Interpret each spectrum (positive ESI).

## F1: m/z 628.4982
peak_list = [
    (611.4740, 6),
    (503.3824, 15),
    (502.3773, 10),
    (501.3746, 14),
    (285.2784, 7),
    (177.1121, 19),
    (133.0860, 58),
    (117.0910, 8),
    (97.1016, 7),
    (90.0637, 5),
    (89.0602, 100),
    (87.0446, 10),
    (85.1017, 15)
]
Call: [M+NH4]+ of C32H66O10; a weak lead is CCCCCCCCCCCCCCOCCOCCOCCOCCOCCOCCOCCOCCOCCO or something close to it. tR 366 s.
Peaks:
611.4740: C32H67O10+
285.2784: C18H37O2+
177.1121: C8H17O4+
133.0860: C6H13O3+
117.0910: C6H13O2+
97.1016: C7H13+
89.0602: C4H9O2+
87.0446: C4H7O2+
85.1017: C6H13+
Possible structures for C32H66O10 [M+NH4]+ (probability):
CCCCCCCCCCCCCCOCCOCCOCCOCCOCCOCCOCCOCCOCCO, p=0.67
none of these, p=0.33

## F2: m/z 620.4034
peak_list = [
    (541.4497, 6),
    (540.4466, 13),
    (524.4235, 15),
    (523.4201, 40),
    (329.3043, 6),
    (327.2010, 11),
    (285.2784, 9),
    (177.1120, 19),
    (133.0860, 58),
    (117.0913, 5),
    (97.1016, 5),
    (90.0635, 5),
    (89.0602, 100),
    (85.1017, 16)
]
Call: Likely CCCCCCCCCCCCCCOCCOCCOCCOCCOCCOCCOCCOS(=O)(=O)O or a close isomer (C28H58O11S, [M+NH4]+). tR 364 s.
Peaks:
523.4201: C28H59O8+
329.3043: C20H41O3+
327.2010: C14H31O8+
285.2784: C18H37O2+
177.1120: C8H17O4+
133.0860: C6H13O3+
117.0913: C6H13O2+
97.1016: C7H13+
89.0602: C4H9O2+
85.1017: C6H13+
Possible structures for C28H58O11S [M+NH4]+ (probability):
CCCCCCCCCCCCCCOCCOCCOCCOCCOCCOCCOCCOS(=O)(=O)O, p=0.71
none of these, p=0.29

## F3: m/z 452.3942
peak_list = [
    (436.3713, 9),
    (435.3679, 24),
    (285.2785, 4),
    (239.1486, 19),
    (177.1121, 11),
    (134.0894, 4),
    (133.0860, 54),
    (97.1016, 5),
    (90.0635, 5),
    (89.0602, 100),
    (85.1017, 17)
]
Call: [M+NH4]+ of C24H50O6; a weak lead is CCCCCCCCCCCCCCOCCOCCOCCOCCOCCO or something close to it. tR 360 s.
Peaks:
435.3679: C24H51O6+
239.1486: C10H23O6+
97.1016: C7H13+
85.1017: C6H13+
Possible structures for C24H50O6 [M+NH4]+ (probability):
CCCCCCCCCCCCCCOCCOCCOCCOCCOCCO, p=0.55
none of these, p=0.45

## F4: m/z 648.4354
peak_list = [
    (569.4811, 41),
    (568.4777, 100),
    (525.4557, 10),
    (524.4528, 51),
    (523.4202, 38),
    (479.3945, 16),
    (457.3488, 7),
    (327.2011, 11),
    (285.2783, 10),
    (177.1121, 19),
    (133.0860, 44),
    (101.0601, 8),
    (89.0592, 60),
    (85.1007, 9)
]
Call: Neutral losses: SO3 to 568.4777. Fragments with one fitting formula: 133.0860 C6H13O3+, 101.0601 C5H9O2+, 89.0592 C4H9O2+, 85.1007 C6H13+. tR 365 s.

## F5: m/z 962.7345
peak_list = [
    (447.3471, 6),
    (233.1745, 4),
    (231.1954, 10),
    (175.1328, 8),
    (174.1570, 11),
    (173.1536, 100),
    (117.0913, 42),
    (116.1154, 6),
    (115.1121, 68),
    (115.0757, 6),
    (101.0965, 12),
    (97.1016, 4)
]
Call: Ion formula probably C49H104NO16+. tR 361 s.
Peaks:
447.3471: C28H47O4+
233.1745: C12H25O4+
231.1954: C13H27O3+
175.1328: C9H19O3+
173.1536: C10H21O2+
117.0913: C6H13O2+
115.1121: C7H15O+
115.0757: C6H11O2+
101.0965: C6H13O+
97.1016: C7H13+
Possible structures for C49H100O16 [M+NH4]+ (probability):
CCCCOCC(C)OCC(C)OCC(C)OCC(C)OCC(C)OCC(C)OCC(C)OCC(C)OCC(C)OCC(C)OCC(C)OCC(C)OCC(C)OCC(C)OCC(C)O (in silico), p=0.13
none of these, p=0.87

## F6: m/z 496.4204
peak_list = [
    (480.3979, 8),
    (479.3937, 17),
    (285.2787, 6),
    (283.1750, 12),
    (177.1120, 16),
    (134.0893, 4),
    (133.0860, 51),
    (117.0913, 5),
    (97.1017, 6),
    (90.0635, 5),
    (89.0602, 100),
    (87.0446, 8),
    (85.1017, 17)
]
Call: [M+NH4]+ of C26H54O7; a weak lead is 3,6,9,12,15,18-Hexaoxadotriacontan-1-ol, CCCCCCCCCCCCCCOCCOCCOCCOCCOCCOCCO or something close to it. Class: Organooxygen compounds. tR 366 s.
Peaks:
479.3937: C26H55O7+
283.1750: C12H27O7+
117.0913: C6H13O2+
97.1017: C7H13+
87.0446: C4H7O2+
85.1017: C6H13+
Possible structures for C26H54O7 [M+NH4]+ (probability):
3,6,9,12,15,18-Hexaoxadotriacontan-1-ol, CCCCCCCCCCCCCCOCCOCCOCCOCCOCCOCCO, p=0.59
none of these, p=0.41

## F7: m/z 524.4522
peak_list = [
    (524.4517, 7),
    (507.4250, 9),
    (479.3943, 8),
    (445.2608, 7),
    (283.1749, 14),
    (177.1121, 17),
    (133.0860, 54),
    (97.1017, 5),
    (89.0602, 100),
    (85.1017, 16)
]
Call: [M+NH4]+ of C28H58O7; a weak lead is CCCCCCCCCCCCCCCCOCCOCCOCCOCCOCCOCCO or something close to it. tR 361 s.
Peaks:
524.4517: precursor
507.4250: C28H59O7+
479.3943: C26H55O7+
283.1749: C12H27O7+
97.1017: C7H13+
85.1017: C6H13+
Possible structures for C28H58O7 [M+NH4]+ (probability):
CCCCCCCCCCCCCCCCOCCOCCOCCOCCOCCOCCO, p=0.57
none of these, p=0.43

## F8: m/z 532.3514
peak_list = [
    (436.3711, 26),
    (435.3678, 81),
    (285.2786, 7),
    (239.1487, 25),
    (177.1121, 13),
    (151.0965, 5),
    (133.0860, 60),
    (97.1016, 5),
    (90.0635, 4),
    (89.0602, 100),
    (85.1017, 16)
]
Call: [M+NH4]+ of C24H50O9S; a weak lead is CCCCCCCCCCCCCCOCCOCCOCCOCCOCCOS(=O)(=O)O or something close to it. tR 361 s.
Peaks:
435.3678: C24H51O6+
285.2786: C18H37O2+
239.1487: C10H23O6+
177.1121: C8H17O4+
151.0965: C6H15O4+
133.0860: C6H13O3+
97.1016: C7H13+
89.0602: C4H9O2+
85.1017: C6H13+
Possible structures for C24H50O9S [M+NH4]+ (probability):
CCCCCCCCCCCCCCOCCOCCOCCOCCOCCOS(=O)(=O)O, p=0.59
none of these, p=0.41

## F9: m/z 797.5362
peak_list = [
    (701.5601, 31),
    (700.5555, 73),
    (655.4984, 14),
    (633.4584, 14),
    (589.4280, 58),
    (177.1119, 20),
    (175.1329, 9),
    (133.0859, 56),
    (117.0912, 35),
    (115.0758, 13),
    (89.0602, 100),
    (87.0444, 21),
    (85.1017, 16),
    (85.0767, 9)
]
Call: Fragments with one fitting formula: 133.0859 C6H13O3+, 117.0912 C6H13O2+, 115.0758 C6H11O2+, 89.0602 C4H9O2+, 87.0444 C4H7O2+, 85.1017 C6H13+, 85.0767 C4H9N2+. tR 366 s.

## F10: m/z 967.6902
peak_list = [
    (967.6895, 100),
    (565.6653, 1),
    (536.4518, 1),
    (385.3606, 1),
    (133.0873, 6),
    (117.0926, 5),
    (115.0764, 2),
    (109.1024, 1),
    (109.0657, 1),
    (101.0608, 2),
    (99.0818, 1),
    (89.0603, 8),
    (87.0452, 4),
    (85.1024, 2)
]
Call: Ion formula probably C49H100NaO16+. Another ion of the same compound would help confirm this. tR 364 s.

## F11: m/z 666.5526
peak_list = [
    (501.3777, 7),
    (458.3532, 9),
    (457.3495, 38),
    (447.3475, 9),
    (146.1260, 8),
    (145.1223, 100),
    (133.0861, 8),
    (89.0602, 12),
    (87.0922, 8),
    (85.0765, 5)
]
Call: Fragments with one fitting formula: 145.1223 C8H17O2+, 133.0861 C6H13O3+, 89.0602 C4H9O2+, 87.0922 C4H11N2+, 85.0765 C4H9N2+. tR 369 s.

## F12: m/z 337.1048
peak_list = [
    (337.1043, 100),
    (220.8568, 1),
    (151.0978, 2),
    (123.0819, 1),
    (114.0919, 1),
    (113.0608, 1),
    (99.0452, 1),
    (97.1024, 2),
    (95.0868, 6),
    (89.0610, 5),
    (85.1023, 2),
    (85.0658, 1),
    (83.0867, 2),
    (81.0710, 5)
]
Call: Ion formula probably C18H18NaO5+. tR 370 s.

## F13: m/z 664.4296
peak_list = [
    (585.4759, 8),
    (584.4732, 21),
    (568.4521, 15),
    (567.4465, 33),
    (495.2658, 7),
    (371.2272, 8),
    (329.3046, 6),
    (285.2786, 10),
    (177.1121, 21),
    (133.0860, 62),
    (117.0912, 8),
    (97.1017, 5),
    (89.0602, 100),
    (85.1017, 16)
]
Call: Likely formula C30H62O12S ([M+NH4]+, ion C30H66NO12S+). tR 364 s.
Peaks:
567.4465: C30H63O9+
371.2272: C16H35O9+
329.3046: C20H41O3+
285.2786: C18H37O2+
177.1121: C8H17O4+
133.0860: C6H13O3+
117.0912: C6H13O2+
97.1017: C7H13+
89.0602: C4H9O2+
85.1017: C6H13+
Possible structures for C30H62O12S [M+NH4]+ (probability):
CCCCCCCCCCCCCCOCCOCCOCCOCCOCCOCCOCCOCCOS(=O)(=O)O, p=0.50
none of these, p=0.50

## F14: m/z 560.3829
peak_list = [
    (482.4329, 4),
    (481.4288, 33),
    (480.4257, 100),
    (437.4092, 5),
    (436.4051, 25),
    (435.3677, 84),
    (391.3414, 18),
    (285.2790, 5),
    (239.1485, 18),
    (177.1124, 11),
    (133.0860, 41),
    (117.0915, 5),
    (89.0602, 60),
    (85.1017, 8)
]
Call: Neutral losses: SO3 to 480.4257. Fragments with one fitting formula: 133.0860 C6H13O3+, 89.0602 C4H9O2+, 85.1017 C6H13+. tR 361 s.

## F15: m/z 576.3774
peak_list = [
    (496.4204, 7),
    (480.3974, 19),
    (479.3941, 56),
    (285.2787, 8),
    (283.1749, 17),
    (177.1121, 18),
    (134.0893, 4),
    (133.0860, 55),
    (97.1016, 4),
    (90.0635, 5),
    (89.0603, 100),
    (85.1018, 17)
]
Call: [M+NH4]+ of C26H54O10S; a weak lead is CCCCCCCCCCCCCCOCCOCCOCCOCCOCCOCCOS(=O)(=O)O or something close to it. tR 362 s.
Peaks:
479.3941: C26H55O7+
285.2787: C18H37O2+
283.1749: C12H27O7+
177.1121: C8H17O4+
133.0860: C6H13O3+
97.1016: C7H13+
89.0603: C4H9O2+
85.1018: C6H13+
Possible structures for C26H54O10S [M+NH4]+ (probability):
CCCCCCCCCCCCCCOCCOCCOCCOCCOCCOCCOS(=O)(=O)O, p=0.54
none of these, p=0.46

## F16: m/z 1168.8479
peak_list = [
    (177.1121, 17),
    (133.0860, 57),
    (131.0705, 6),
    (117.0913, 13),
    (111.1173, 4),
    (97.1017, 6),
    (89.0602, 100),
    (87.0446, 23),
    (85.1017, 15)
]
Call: [M+NH4]+ of C58H118O21; a weak lead is CCCCCCCCCCCCCCCCCCOCCOCCOCCOCCOCCOCCOCCOCCOCCOCCOCCOCCOCCOCCOCCOCCOCCOCCOCCOCCO or something close to it. tR 373 s.
Peaks:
177.1121: C8H17O4+
133.0860: C6H13O3+
131.0705: C6H11O3+
117.0913: C6H13O2+
111.1173: C8H15+
97.1017: C7H13+
89.0602: C4H9O2+
87.0446: C4H7O2+
85.1017: C6H13+
Possible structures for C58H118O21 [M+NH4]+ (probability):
CCCCCCCCCCCCCCCCCCOCCOCCOCCOCCOCCOCCOCCOCCOCCOCCOCCOCCOCCOCCOCCOCCOCCOCCOCCOCCO, p=0.53
none of these, p=0.47

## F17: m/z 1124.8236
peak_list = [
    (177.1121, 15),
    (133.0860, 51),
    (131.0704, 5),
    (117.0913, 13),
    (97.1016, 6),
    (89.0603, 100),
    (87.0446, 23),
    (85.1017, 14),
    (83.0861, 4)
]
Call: [M+NH4]+ of C56H114O20; a weak lead is CCCCCCCCCCCCCCCCCCOCCOCCOCCOCCOCCOCCOCCOCCOCCOCCOCCOCCOCCOCCOCCOCCOCCOCCOCCO or something close to it. tR 373 s.
Peaks:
177.1121: C8H17O4+
133.0860: C6H13O3+
131.0704: C6H11O3+
117.0913: C6H13O2+
97.1016: C7H13+
89.0603: C4H9O2+
87.0446: C4H7O2+
85.1017: C6H13+
83.0861: C6H11+
Possible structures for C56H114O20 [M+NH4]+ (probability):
CCCCCCCCCCCCCCCCCCOCCOCCOCCOCCOCCOCCOCCOCCOCCOCCOCCOCCOCCOCCOCCOCCOCCOCCOCCO, p=0.41
none of these, p=0.59

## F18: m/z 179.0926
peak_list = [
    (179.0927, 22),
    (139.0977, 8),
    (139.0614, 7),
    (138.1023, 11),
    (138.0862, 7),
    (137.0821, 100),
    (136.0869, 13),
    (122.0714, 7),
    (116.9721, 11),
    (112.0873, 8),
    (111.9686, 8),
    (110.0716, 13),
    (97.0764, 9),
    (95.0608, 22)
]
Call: Likely formula C8H10N4O ([M+H]+, ion C8H11N4O+). tR 370 s.
Peaks:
179.0927: precursor
139.0614: C5H7N4O+
137.0821: C6H9N4+
136.0869: C7H10N3+
122.0714: C6H8N3+
112.0873: C5H10N3+
110.0716: C5H8N3+
97.0764: C5H9N2+
95.0608: C5H7N2+

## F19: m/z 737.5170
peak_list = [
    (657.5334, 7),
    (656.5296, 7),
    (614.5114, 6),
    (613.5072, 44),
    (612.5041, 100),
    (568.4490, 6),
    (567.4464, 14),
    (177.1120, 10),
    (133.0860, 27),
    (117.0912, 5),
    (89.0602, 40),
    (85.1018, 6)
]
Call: Fragments with one fitting formula: 133.0860 C6H13O3+, 89.0602 C4H9O2+, 85.1018 C6H13+. tR 365 s.

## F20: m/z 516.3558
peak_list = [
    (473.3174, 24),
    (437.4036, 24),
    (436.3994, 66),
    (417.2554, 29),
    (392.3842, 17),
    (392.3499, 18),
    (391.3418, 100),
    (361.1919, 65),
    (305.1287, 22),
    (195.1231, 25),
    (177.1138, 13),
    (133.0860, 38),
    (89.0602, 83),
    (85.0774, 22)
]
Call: Ion formula probably C24H54NO8S+. This spectrum alone may not be enough to confirm it. tR 363 s.

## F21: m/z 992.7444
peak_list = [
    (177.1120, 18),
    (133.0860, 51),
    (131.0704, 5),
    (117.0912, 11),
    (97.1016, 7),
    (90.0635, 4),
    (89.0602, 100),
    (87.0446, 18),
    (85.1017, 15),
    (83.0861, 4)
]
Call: [M+NH4]+ of C50H102O17; a weak lead is CCCCCCCCCCCCCCCCCCOCCOCCOCCOCCOCCOCCOCCOCCOCCOCCOCCOCCOCCOCCOCCOCCO or something close to it. tR 373 s.
Peaks:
177.1120: C8H17O4+
133.0860: C6H13O3+
131.0704: C6H11O3+
117.0912: C6H13O2+
97.1016: C7H13+
89.0602: C4H9O2+
87.0446: C4H7O2+
85.1017: C6H13+
83.0861: C6H11+
Possible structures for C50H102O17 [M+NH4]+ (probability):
CCCCCCCCCCCCCCCCCCOCCOCCOCCOCCOCCOCCOCCOCCOCCOCCOCCOCCOCCOCCOCCOCCO, p=0.53
CC(C)CCCCCCCCCCCCCCCOCCOCCOCCOCCOCCOCCOCCOCCOCCOCCOCCOCCOCCOCCOCCOCCO, p=0.04
none of these, p=0.43

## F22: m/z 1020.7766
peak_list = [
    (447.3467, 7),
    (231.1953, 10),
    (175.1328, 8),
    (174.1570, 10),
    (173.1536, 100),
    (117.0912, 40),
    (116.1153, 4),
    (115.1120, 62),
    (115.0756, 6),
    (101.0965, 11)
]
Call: Ion formula probably C52H110NO17+. tR 368 s.
Peaks:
447.3467: C28H47O4+
231.1953: C13H27O3+
175.1328: C9H19O3+
173.1536: C10H21O2+
117.0912: C6H13O2+
115.1120: C7H15O+
115.0756: C6H11O2+
101.0965: C6H13O+
Possible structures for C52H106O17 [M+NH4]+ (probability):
CCCCOCC(C)OCC(C)OCC(C)OCC(C)OCC(C)OCC(C)OCC(C)OCC(C)OCC(C)OCC(C)OCC(C)OCC(C)OCC(C)OCC(C)OCC(C)OCC(C)O, p=0.48
none of these, p=0.52

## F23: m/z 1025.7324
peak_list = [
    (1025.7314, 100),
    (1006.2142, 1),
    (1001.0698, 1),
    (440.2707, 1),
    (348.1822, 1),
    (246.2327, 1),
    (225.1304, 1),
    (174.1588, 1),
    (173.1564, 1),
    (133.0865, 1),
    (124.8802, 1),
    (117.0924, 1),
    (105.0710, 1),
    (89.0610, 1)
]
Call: Ion formula probably C52H106NaO17+. Another ion of the same compound would help confirm this. tR 369 s.

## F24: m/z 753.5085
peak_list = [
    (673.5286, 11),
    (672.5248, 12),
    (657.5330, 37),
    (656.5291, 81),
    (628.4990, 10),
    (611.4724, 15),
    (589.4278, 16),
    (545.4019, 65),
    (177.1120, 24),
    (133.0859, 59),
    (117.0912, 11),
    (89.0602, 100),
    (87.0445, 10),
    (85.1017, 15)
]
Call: Fragments with one fitting formula: 133.0859 C6H13O3+, 117.0912 C6H13O2+, 89.0602 C4H9O2+, 87.0445 C4H7O2+, 85.1017 C6H13+. tR 365 s.

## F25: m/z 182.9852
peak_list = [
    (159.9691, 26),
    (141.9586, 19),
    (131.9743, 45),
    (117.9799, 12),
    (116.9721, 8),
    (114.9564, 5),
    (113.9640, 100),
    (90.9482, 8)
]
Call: Reads as inorganic or metal-containing ion. tR 368 s.

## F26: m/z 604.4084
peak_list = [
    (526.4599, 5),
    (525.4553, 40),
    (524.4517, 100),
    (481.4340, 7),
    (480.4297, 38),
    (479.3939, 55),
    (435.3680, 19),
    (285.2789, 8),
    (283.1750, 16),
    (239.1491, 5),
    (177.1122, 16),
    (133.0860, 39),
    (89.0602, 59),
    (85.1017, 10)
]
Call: Ion formula probably C28H62NO10S+. This spectrum alone may not be enough to confirm it. tR 362 s.
Peaks:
479.3939: C26H55O7+
435.3680: C24H51O6+
285.2789: C18H37O2+
283.1750: C12H27O7+
239.1491: C10H23O6+
177.1122: C8H17O4+
133.0860: C6H13O3+
89.0602: C4H9O2+
85.1017: C6H13+
Possible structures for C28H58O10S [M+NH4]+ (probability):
CCCCCCCCCCCCCCCCOCCOCCOCCOCCOCCOCCOS(=O)(=O)O, p=0.36
none of these, p=0.64

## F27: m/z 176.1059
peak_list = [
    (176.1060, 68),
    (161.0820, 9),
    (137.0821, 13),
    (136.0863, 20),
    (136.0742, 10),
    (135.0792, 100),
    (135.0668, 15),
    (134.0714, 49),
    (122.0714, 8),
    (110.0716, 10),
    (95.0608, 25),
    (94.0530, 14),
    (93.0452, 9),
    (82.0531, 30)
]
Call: Fragments with one fitting formula: 137.0821 C6H9N4+, 136.0863 C7H10N3+, 134.0714 C7H8N3+, 122.0714 C6H8N3+, 110.0716 C5H8N3+. tR 367 s.

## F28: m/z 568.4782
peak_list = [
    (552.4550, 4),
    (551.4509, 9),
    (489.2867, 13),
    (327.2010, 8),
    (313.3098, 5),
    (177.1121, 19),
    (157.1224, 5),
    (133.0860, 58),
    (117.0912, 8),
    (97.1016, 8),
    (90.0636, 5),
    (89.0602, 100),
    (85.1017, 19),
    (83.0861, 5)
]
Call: [M+NH4]+ of C30H62O8; a weak lead is CCCCCCCCCCCCCCCCOCCOCCOCCOCCOCCOCCOCCO or something close to it. tR 361 s.
Peaks:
551.4509: C30H63O8+
327.2010: C14H31O8+
157.1224: C9H17O2+
117.0912: C6H13O2+
97.1016: C7H13+
85.1017: C6H13+
83.0861: C6H11+
Possible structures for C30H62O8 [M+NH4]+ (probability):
CCCCCCCCCCCCCCCCOCCOCCOCCOCCOCCOCCOCCO, p=0.69
none of these, p=0.31

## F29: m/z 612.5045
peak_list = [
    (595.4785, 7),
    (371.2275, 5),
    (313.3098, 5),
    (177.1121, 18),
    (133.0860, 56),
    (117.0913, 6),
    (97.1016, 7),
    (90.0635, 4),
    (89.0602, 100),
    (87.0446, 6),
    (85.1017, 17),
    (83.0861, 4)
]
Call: [M+NH4]+ of C32H66O9; a weak lead is CCCCCCCCCCCCCCCCOCCOCCOCCOCCOCCOCCOCCOCCO or something close to it. tR 360 s.
Peaks:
595.4785: C32H67O9+
371.2275: C16H35O9+
313.3098: C20H41O2+
117.0913: C6H13O2+
97.1016: C7H13+
87.0446: C4H7O2+
85.1017: C6H13+
83.0861: C6H11+
Possible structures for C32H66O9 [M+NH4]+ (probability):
CCCCCCCCCCCCCCCCOCCOCCOCCOCCOCCOCCOCCOCCO, p=0.54
none of these, p=0.46

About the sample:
Listed for the study as a whole: Homo sapiens, environmental samples
Mass spectrometer: Orbitrap (Q-Exactive)
Preparation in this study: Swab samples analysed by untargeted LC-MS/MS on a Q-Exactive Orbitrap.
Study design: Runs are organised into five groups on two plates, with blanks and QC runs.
Material: swab
Repository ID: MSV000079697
